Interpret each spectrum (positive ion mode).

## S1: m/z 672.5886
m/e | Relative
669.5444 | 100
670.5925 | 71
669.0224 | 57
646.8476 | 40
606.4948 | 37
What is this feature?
Likely inorganic or metal-containing ion. tR 421 s.

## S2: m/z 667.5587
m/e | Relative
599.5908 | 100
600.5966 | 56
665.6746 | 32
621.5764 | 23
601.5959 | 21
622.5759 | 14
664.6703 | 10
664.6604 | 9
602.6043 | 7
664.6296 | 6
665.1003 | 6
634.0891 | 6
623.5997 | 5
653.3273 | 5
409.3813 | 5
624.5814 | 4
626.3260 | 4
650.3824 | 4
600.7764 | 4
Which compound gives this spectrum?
Likely inorganic or metal-containing ion. tR 472 s.

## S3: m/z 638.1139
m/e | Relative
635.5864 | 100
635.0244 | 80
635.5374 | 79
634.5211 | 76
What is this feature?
Likely inorganic or metal-containing ion. tR 501 s.

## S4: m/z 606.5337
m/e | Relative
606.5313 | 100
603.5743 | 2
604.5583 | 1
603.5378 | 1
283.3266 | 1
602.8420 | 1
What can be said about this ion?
Likely inorganic or metal-containing ion. tR 424 s.

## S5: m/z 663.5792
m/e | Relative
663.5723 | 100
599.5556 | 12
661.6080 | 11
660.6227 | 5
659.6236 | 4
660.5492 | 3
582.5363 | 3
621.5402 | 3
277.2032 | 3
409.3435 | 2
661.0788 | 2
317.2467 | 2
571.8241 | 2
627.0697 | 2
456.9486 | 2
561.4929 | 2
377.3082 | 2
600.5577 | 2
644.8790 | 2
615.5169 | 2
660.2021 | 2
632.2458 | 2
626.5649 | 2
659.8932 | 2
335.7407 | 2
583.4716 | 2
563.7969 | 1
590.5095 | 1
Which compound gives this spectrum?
Likely inorganic or metal-containing ion. tR 475 s.

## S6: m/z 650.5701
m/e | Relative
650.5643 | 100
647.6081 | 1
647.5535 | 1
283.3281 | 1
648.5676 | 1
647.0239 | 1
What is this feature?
Likely inorganic or metal-containing ion. tR 423 s.

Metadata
Source given for the study: LapTop
MS platform: maXis
Study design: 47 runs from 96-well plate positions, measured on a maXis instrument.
Title: LapTop v2
